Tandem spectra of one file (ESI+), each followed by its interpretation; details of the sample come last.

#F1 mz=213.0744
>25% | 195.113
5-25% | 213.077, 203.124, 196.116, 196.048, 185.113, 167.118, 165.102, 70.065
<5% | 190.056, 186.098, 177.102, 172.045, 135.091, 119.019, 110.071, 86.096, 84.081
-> Best ion formula, uncertain: C6H14KN4O2+. Another ion of the same compound would help confirm this. Some main peaks are unassigned, so the spectrum may be mixed. Observed at 18 s.

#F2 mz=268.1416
>25% | 268.142 [C11H18N5O3+ precursor], 137.046 [C5H5N4O+], 136.062 [C5H6N5+], 122.071 [C6H8N3+], 118.086 [C5H12NO2+]
5-25% | 152.057 [C5H6N5O+], 146.043, 132.102 [C6H14NO2+], 123.075, 110.071 [C5H8N3+], 86.096 [C5H12N+], 72.081 [C4H10N+]
<5% | 249.115, 156.077, 138.049, 130.086, 120.081 [C8H10N+], 84.081 [C5H10N+]
-> Best ion formula, uncertain: C11H18N5O3+. A better scan would help confirm this. Observed at 19 s.

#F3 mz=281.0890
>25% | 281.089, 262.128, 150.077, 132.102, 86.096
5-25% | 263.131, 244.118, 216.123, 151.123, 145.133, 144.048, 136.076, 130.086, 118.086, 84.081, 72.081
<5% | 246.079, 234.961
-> Low-mass fragments fit 150.077 C6H8N5+, 118.086 C5H12NO2+, 86.096 C5H12N+, 84.081 C5H10N+, 72.081 C4H10N+. Observed at 19 s.

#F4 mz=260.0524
>25% | 260.053 [C8H15KNO6+ precursor], 242.149, 218.087, 200.076, 197.128, 147.113, 139.086, 132.102 [C6H14NO2+], 130.086 [C6H12NO2+], 129.102, 86.096 [C5H12N+], 84.081 [C5H10N+], 84.044 [C4H6NO+]
5-25% | 243.134, 219.089, 114.091 [C6H12NO+], 100.076 [C5H10NO+], 72.081 [C4H10N+]
-> Best ion formula, uncertain: C8H15KNO6+. Another ion of the same compound would help confirm this. Observed at 19 s.

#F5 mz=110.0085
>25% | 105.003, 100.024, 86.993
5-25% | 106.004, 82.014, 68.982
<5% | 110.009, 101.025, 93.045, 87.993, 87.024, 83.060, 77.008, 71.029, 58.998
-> Likely magnesium adduct ion: MgC3H4NO2+. Observed at 19 s.

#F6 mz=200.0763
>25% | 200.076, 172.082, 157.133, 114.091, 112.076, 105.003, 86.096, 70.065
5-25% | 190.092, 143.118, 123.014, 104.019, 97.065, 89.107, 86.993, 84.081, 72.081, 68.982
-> Mass differences fit CO to 172.082. Observed at 21 s.

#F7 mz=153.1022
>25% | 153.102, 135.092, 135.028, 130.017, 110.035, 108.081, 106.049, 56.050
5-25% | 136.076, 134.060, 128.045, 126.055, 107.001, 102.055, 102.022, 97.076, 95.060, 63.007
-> Ion C8H13N2O+, likely [M+H]+ of C8H12N2O; structure open. Observed at 21 s.

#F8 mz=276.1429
>25% | 276.143 [C12H22NO6+ precursor], 258.133 [C12H20NO5+], 230.139 [C11H20NO4+], 223.144, 164.107 [C10H14NO+], 159.028, 138.055 [C7H8NO2+], 132.102 [C6H14NO2+], 129.102, 126.055 [C6H8NO2+], 88.039 [C3H6NO2+], 86.096 [C5H12N+]
5-25% | 212.128 [C11H18NO3+], 144.065 [C6H10NO3+], 128.107 [C7H14NO+], 125.071, 84.081 [C5H10N+], 72.081 [C4H10N+]
-> Best ion formula, uncertain: C12H22NO6+. Likely class: Carboxylic acids and derivatives. A better scan would help confirm this. Observed at 22 s.
Structure candidates for C12H23NO7 [M+H-H2O]+, most likely first: CC(C)CC(NCC(=O)C(O)C(O)C(O)CO)C(=O)O, p=12%; other, p=88%

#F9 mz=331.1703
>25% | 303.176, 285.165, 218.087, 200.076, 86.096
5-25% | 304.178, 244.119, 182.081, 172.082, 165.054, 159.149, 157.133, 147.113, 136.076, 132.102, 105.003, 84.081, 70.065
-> Mass differences fit CO to 303.176, CH2O2 to 285.165. Low-mass fragments fit 159.149 C8H19N2O+, 147.113 C6H15N2O2+, 86.096 C5H12N+, 84.081 C5H10N+, 70.065 C4H8N+. Observed at 22 s.

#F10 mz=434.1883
>25% | 434.189 [C17H32N5O4S2+ precursor], 201.069, 169.097 [C8H13N2O2+], 137.046
5-25% | 416.177 [C17H30N5O3S2+], 392.178 [C15H30N5O3S2+], 323.156 [C12H27N4O2S2+], 306.129 [C12H24N3O2S2+], 303.121 [C13H23N2O2S2+], 257.197 [C12H25N4O2+], 240.170 [C12H22N3O2+], 235.057, 183.113 [C9H15N2O2+], 127.086 [C6H11N2O+], 112.112 [C7H14N+], 112.039 [C5H6NO2+], 72.081 [C4H10N+], 70.065 [C4H8N+]
-> Ion C17H32N5O4S2+, likely [M+H]+ of C17H31N5O4S2; structure open. Observed at 23 s.

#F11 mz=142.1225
>25% | 142.123 [C8H16NO+ precursor], 100.076 [C5H10NO+], 86.096 [C5H12N+], 84.081 [C5H10N+]
5-25% | 128.019, 119.019, 113.964, 105.003, 100.024, 88.076 [C4H10NO+], 86.060 [C4H8NO+], 82.065 [C5H8N+], 74.060 [C3H8NO+], 72.081 [C4H10N+], 71.049 [C4H7O+], 70.065 [C4H8N+], 69.070 [C5H9+]
<5% | 124.075
-> Best ion formula, uncertain: C8H16NO+. Observed at 23 s.

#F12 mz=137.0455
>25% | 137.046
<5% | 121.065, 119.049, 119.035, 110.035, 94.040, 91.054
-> The ion is C5H5N4O+. Observed at 24 s.

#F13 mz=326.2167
>25% | 195.122 [C8H19O5+], 133.086, 132.102 [C6H14NO2+], 89.060 [C4H9O2+], 86.096 [C5H12N+]
5-25% | 177.112 [C8H17O4+], 151.096 [C6H15O4+], 107.070 [C4H11O3+]
<5% | 196.126, 134.089, 120.081, 100.076, 90.063, 87.100
-> Best ion formula, uncertain: C14H32NO7+. Another ion of the same compound would help confirm this. Observed at 24 s.

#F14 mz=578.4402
>25% | 250.128 [C10H20NO6+], 205.090, 204.087 [C8H14NO5+], 186.076 [C8H12NO4+], 152.057, 144.066 [C6H10NO3+], 137.046, 132.102 [C6H14NO2+], 126.055 [C6H8NO2+], 86.096 [C5H12N+]
5-25% | 251.132, 187.079, 174.039 [C6H8NO5+], 138.055 [C7H8NO2+], 136.061 [C4H10NO4+], 127.058, 120.081 [C8H10N+], 84.044 [C4H6NO+]
-> Best ion formula, uncertain: C34H60NO6+. Observed at 24 s.

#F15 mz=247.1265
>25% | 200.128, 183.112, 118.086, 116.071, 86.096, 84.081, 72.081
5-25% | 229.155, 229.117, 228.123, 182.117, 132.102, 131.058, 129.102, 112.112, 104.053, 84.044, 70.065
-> Mass differences fit H2O to 229.117. Low-mass fragments fit 132.102 C6H14NO2+, 118.086 C5H12NO2+, 86.096 C5H12N+, 84.081 C5H10N+, 72.081 C4H10N+, 70.065 C4H8N+. Observed at 25 s.

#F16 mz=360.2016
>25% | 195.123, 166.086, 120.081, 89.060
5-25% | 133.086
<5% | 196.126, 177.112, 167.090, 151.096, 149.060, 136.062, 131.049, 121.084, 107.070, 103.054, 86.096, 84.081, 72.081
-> Candidate ion formulas, none certain: C17H30NO7+, score 0.86. Under C17H30NO7+: assigned ions: 195.123 C8H19O5+, 177.112 C8H17O4+, 166.086 C9H12NO2+, 89.060 C4H9O2+. Observed at 25 s.

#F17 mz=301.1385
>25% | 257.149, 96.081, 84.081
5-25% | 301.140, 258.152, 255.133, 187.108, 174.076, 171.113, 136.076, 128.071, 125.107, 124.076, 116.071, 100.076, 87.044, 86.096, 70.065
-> Mass differences fit CO2 to 257.149. Candidate ion formulas, none certain: C13H21N2O6+, score 0.84. The first would be C13H20N2O6 as [M+H]+. Under C13H21N2O6+: fragments: 257.149 C12H21N2O4+, 255.133 C12H19N2O4+, 187.108 C8H15N2O3+, 174.076 C7H12NO4+, 171.113 C8H15N2O2+, 136.076 C8H10NO+, 128.071 C6H10NO2+, 125.107 C7H13N2+, 124.076 C7H10NO+, 116.071 C5H10NO2+, 100.076 C5H10NO+, 96.081 C6H10N+, 87.044 C4H7O2+, 86.096 C5H12N+, 84.081 C5H10N+, 70.065 C4H8N+. Observed at 26 s.

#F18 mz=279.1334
>25% | 150.058, 136.076 [C8H10NO+], 116.071 [C5H10NO2+], 104.053
5-25% | 279.132 [C14H19N2O4+ precursor], 260.149, 251.080, 235.180, 233.069, 214.144, 207.054, 163.028, 133.032, 120.081 [C8H10N+], 86.096 [C5H12N+], 84.044 [C4H6NO+], 70.065 [C4H8N+], 56.050 [C3H6N+]
-> [M+H]+ of C14H18N2O4; probably tyrosyl-proline, NC(Cc1ccc(O)cc1)C(=O)N1CCCC1C(=O)O or a near isomer. Likely class: Carboxylic acids and derivatives. Observed at 26 s.
Structure candidates for C14H18N2O4 [M+H]+, most likely first: tyrosyl-proline, NC(Cc1ccc(O)cc1)C(=O)N1CCCC1C(=O)O, p=90%; other, p=10%

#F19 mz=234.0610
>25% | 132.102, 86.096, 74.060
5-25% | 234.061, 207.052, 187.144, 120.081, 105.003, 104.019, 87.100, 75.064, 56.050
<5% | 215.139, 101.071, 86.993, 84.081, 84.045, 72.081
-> Candidate ion formulas, none certain: C8H12NO7+, score 0.75; C9H16NO2S2+, score 0.25. The first would be C8H11NO7 as [M+H]+. Under C8H12NO7+: fragment formulas: 84.081 C5H10N+, 74.060 C3H8NO+, 72.081 C4H10N+, 56.050 C3H6N+. Observed at 26 s.

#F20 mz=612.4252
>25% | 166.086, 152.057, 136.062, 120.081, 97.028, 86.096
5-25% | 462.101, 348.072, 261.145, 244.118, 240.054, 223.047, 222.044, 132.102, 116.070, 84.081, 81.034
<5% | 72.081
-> Low-mass fragments fit 136.062 C5H6N5+, 132.102 C6H14NO2+, 120.081 C8H10N+, 116.070 C5H10NO2+, 97.028 C5H5O2+, 86.096 C5H12N+, 84.081 C5H10N+, 81.034 C5H5O+. Observed at 27 s.

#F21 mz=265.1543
>25% | 166.086 [C9H12NO2+], 120.081 [C8H10N+]
5-25% | 122.071, 100.076 [C5H10NO+]
<5% | 246.134, 228.123, 200.128, 167.090, 149.060, 144.048, 131.049, 121.084, 103.054, 86.096
-> Tentatively 2-(5-aminopentanoylamino)-3-phenylpropanoic acid, NCCCCC(=O)NC(Cc1ccccc1)C(=O)O or a related isomer (C14H20N2O3, [M+H]+). Likely class: Carboxylic acids and derivatives. Observed at 27 s.
Structure candidates for C14H20N2O3 [M+H]+, most likely first: 2-(5-aminopentanoylamino)-3-phenylpropanoic acid, NCCCCC(=O)NC(Cc1ccccc1)C(=O)O, p=24%; 2-(4-aminopentanoylamino)-3-phenylpropanoic acid, CC(N)CCC(=O)NC(Cc1ccccc1)C(=O)O, p=11%; 2-[(4-amino-2-methylbutanoyl)amino]-3-phenylpropanoic acid, CC(CCN)C(=O)NC(Cc1ccccc1)C(=O)O, p=4%; other, p=61%

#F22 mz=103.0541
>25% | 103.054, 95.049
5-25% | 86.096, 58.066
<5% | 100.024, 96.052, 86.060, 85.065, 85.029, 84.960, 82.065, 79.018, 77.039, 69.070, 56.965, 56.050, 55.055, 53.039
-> Low-mass fragments fit 77.039 C6H5+. Observed at 27 s.

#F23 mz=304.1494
>25% | 159.076 [C6H11N2O3+], 157.134 [C8H17N2O+], 143.118 [C7H15N2O+], 141.066 [C6H9N2O2+], 118.086 [C5H12NO2+], 86.096 [C5H12N+], 72.081 [C4H10N+]
5-25% | 187.144 [C9H19N2O2+], 187.071 [C7H11N2O4+], 185.128 [C9H17N2O2+], 174.160 [C8H20N3O+], 173.128 [C8H17N2O2+], 129.102 [C6H13N2O+], 102.055 [C4H8NO2+], 100.076 [C5H10NO+], 84.081 [C5H10N+], 84.044 [C4H6NO+], 70.065 [C4H8N+]
-> Ion C12H22N3O6+, likely [M+H]+ of C12H21N3O6; structure open. Observed at 27 s.

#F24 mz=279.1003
>25% | 150.058 [C5H12NO2S+], 136.076 [C8H10NO+], 133.032 [C5H9O2S+], 116.071 [C5H10NO2+], 104.053 [C4H10NS+], 84.044 [C4H6NO+], 56.050 [C3H6N+]
5-25% | 279.100 [C10H19N2O5S+ precursor], 251.080, 233.070, 216.069 [C9H14NO3S+], 214.144, 168.065 [C8H10NO3+], 163.028, 130.050 [C5H8NO3+], 102.055 [C4H8NO2+], 70.065 [C4H8N+], 61.011 [C2H5S+]
-> [M+H]+ of C10H18N2O5S; best candidate, uncertain: gamma-Glutamylmethionine, CSCCC(NC(=O)CCC(N)C(=O)O)C(=O)O. Likely class: Carboxylic acids and derivatives. Observed at 28 s.
Structure candidates for C10H18N2O5S [M+H]+, most likely first: gamma-Glutamylmethionine, CSCCC(NC(=O)CCC(N)C(=O)O)C(=O)O, p=58%; other, p=42%

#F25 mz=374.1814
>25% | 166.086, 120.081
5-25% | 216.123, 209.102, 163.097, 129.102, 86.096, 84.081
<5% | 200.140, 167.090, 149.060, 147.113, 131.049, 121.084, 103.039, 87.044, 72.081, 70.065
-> Low-mass fragments fit 120.081 C8H10N+, 86.096 C5H12N+, 84.081 C5H10N+. Observed at 30 s.

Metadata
Sample origin: Homo sapiens
Acquired on: Q Exactive
Study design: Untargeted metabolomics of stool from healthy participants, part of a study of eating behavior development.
Method: C18 RP-UHPLC, Q Exactive, positive mode
Extract: ethanol-water (9:1)
Clinical group: healthy
Material: stool
Title: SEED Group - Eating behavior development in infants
